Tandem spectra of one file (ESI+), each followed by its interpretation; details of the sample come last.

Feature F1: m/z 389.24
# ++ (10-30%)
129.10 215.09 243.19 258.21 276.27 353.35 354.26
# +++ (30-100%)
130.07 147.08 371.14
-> Tentative composition C17H33N4O6+. The call may need more than this one scan. RT = 1123 s Energy setting: 35.

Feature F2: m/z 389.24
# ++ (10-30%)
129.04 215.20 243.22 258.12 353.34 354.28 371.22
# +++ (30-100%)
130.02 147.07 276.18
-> Tentative composition C17H33N4O6+. The call may need more than this one scan. RT = 1133 s Energy setting: 35.

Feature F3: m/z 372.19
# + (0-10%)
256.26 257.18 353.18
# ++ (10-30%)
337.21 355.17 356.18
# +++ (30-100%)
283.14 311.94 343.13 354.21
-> Tentative composition C14H30NO10+. The call may need more than this one scan. RT = 1761 s Energy setting: 35.

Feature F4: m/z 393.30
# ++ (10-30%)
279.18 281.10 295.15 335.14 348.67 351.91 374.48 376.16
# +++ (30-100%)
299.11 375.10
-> Tentative composition C22H42NaO4+. The call may need more than this one scan. RT = 3049 s Energy setting: 35.

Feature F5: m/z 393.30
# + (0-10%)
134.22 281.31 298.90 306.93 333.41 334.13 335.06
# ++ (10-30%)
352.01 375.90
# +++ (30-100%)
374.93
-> Tentative composition C22H42NaO4+. The call may need more than this one scan. RT = 3106 s Energy setting: 35.

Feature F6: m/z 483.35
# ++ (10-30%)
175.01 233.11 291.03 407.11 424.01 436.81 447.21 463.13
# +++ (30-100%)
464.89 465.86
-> Tentative composition C24H51O9+. The call may need more than this one scan. RT = 3132 s Energy setting: 35.

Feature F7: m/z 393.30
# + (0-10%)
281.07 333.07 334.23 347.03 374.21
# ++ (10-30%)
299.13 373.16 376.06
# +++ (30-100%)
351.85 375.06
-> Tentative composition C22H42NaO4+. The call may need more than this one scan. RT = 3289 s Energy setting: 35.

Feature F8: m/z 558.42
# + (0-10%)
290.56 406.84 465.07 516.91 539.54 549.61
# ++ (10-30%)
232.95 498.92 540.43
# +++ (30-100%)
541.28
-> Tentative composition C27H60NO10+. The call may need more than this one scan. RT = 3383 s Energy setting: 35.

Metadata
Source: Homo sapiens
Instrument: Thermo LTQ XL
Study design: In-gel proteomic characterization of pooled exercise-induced sweat to deepen coverage of the sweat protein content. Pooled sweat was separated on two SDS-PAGE gels with different loading (peptide-based vs protein-based), and gel slices were analysed.
Sample metadata: method: gel loaded with 2ug_Protein; fraction: gel slice N; treatment: exercise on treadmill; material: sweat; chromatography: Reversed phase; Easy-Spray PepMap 50µm x 150µm, 100Å, 2µm
Data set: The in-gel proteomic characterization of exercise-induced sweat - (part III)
